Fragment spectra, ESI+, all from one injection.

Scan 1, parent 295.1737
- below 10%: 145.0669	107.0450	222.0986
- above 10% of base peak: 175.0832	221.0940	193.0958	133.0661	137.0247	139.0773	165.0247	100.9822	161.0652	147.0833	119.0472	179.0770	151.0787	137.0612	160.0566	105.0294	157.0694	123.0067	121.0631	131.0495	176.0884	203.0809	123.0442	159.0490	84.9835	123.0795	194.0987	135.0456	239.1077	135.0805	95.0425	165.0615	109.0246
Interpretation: Small ions: 135.0805 C9H11O+, 123.0442 C7H7O2+. tR 193 s.

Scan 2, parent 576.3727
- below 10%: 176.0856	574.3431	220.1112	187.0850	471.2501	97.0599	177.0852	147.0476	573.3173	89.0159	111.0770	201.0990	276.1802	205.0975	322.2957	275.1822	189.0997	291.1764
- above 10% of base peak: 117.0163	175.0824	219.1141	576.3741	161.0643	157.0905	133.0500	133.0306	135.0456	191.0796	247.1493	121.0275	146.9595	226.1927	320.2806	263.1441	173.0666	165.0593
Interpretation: No annotation. tR 194 s.

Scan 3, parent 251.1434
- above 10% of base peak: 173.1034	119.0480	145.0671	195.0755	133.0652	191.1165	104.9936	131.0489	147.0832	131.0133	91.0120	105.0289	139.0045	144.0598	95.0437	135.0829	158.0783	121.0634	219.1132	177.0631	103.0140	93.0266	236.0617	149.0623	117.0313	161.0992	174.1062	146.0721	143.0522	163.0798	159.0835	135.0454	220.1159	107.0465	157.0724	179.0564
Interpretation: No annotation. tR 195 s.

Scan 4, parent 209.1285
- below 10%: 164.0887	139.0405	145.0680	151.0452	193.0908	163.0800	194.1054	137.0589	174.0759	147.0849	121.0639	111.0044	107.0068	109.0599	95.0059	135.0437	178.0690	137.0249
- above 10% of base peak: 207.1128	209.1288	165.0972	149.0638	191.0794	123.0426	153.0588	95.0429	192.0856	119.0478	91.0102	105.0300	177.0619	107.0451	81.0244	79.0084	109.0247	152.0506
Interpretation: Ion formula probably C11H17N2O2+. Much of the strong signal is not assigned to this ion. tR 196 s.

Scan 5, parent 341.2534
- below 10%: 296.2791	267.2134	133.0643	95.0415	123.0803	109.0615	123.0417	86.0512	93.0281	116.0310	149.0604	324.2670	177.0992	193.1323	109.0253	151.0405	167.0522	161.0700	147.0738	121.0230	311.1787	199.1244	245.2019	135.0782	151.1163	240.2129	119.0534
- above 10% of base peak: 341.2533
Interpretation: Small ions: 123.0803 C8H11O+. tR 227 s.

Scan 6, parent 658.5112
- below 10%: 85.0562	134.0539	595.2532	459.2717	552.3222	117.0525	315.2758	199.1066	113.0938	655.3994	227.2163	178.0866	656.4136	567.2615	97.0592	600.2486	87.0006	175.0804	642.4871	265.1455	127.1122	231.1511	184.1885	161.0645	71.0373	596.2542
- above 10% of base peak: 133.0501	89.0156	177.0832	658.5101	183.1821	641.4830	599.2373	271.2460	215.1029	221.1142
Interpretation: Ion formula probably C33H72NO11+. This spectrum alone may not be enough to confirm it. tR 229 s.

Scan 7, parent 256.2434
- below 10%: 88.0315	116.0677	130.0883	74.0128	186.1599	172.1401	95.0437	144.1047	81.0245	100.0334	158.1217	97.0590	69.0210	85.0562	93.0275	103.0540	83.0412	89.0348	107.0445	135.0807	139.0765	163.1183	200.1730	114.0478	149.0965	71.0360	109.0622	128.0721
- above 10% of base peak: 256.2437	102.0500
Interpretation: No confident match or formula. tR 230 s.

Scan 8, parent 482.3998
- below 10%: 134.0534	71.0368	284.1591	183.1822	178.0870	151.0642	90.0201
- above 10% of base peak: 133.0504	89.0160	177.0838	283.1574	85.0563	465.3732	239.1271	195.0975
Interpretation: Losses from the precursor: NH3 to 465.3732. tR 230 s.

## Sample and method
Organism: Pseudo-nitzschia multistriata
MS platform: impact HD
This injection: material: culture supernatant (exometabolome); extract: methanol; C18 solid phase extraction
Title: Pseudo-nitzschia multistriata
Tags: Pseudo-nitzschia, Natural Products, Endometabolome, Exometabolome
MassIVE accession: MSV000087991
